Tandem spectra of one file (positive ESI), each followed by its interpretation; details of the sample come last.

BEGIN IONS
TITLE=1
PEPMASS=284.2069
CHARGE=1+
57.070 5 C4H9+
67.054 4 C5H7+
71.086 4
73.028 15 C3H5O2+
81.070 9 C6H9+
83.085 7 C6H11+
89.060 100 C4H9O2+ (loss of C8H21NO4)
90.063 4
93.070 4
95.085 10 C7H11+ (loss of C5H19NO6)
97.065 9 C6H9O+ (loss of C6H21NO5)
99.044 9 C5H7O2+ (loss of C7H23NO4)
107.049 4
107.085 4
109.101 9 C8H13+ (loss of C4H17NO6)
111.080 4 C7H11O+ (loss of C5H19NO5)
133.086 40 C6H13O3+ (loss of C6H17NO3)
135.117 4
177.112 9
225.090 5
239.149 40 C10H23O6+ (loss of C2H7N)
253.086 34
END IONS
C12H30NO6+; most likely C12H26O6 as [M+NH4]+. No structure assigned. RT = 0.4 min

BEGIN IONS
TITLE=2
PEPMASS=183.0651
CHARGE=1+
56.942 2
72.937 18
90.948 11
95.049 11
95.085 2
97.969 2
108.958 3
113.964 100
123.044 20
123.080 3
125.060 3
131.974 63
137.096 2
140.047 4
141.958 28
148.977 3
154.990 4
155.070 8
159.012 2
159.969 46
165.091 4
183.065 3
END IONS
C9H11O4+; most likely C9H10O4 as [M+H]+. No structure assigned. Much of the strong signal is not assigned to this ion. RT = 0.4 min

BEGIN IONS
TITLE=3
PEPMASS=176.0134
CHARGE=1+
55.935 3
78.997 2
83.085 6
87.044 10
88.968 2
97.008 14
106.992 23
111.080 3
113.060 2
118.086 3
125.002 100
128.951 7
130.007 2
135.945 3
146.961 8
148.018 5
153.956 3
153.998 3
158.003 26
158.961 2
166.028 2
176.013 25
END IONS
Neutral losses: H2O to 158.003. No formula scored well. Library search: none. RT = 0.4 min

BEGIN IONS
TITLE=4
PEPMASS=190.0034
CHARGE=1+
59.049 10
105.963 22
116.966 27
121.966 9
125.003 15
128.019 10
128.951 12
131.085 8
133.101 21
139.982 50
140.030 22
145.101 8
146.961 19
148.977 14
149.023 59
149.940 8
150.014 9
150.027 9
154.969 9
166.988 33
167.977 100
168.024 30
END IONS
No formula scored well. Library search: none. RT = 0.4 min

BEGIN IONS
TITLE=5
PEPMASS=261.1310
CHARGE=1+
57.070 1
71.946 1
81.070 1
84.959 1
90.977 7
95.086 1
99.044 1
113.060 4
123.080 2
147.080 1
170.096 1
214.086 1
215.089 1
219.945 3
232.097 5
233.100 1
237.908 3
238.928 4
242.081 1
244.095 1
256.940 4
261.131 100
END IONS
Composition C10H22NaO6+; not identified further. Another ion of the same compound would help confirm this. RT = 0.4 min

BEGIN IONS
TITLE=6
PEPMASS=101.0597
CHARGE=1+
55.018 6 C3H3O+ (loss of C2H6O)
55.055 100 C4H7+ (loss of CH2O2)
56.050 9
56.965 34
57.034 5 C3H5O+ (loss of C2H4O)
57.045 4
57.070 9 C4H9+ (loss of CO2)
58.065 11
59.049 26 C3H7O+ (loss of C2H2O)
59.061 27
60.045 19
70.013 5
72.044 5
72.081 6
74.060 6
79.018 23
83.013 11
83.049 39 C5H7O+ (loss of H2O)
83.085 6
85.028 21 C4H5O2+ (loss of CH4)
88.023 15
101.060 43 C5H9O2+ precursor
END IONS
C5H9O2+; most likely C5H8O2 as [M+H]+. No structure assigned. RT = 0.4 min.
Ranked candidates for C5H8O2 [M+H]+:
5-valerolactone, O=C1CCCCO1, p=23%
pent-2-enoic acid, CCC=CC(=O)O, p=11%
4-ethyloxetan-2-one, CCC1CC(=O)O1, p=3%
Cyclobutanecarboxylic acid, O=C(O)C1CCC1, p=3%
something else, p=60%

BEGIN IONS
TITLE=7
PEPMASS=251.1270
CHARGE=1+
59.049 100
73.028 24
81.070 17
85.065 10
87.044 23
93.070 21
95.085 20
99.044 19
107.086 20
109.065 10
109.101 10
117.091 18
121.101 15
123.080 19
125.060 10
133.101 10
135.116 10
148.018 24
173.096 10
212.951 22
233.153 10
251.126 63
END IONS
Tentative formulas, best first: C14H19O4+, score 0.85. If right, neutral C14H18O4, [M+H]+. If C14H19O4+: main product ions: 173.096 C12H13O+, 135.116 C10H15+, 133.101 C10H13+, 125.060 C7H9O2+, 123.080 C8H11O+, 121.101 C9H13+, 117.091 C6H13O2+, 109.101 C8H13+, 109.065 C7H9O+, 107.086 C8H11+, 99.044 C5H7O2+, 95.085 C7H11+, 93.070 C7H9+, 87.044 C4H7O2+, 85.065 C5H9O+, 81.070 C6H9+, 73.028 C3H5O2+, 59.049 C3H7O+. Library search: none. RT = 0.4 min

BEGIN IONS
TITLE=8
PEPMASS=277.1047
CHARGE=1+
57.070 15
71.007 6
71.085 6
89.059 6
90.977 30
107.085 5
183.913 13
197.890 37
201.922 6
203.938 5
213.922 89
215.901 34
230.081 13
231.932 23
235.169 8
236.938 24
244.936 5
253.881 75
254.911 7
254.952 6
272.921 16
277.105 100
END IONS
Fragments with one fitting formula: 107.085 C8H11+, 89.059 C4H9O2+, 71.085 C5H11+, 57.070 C4H9+. No formula scored well. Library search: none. RT = 0.4 min

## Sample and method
Instrument: Q Exactive
Run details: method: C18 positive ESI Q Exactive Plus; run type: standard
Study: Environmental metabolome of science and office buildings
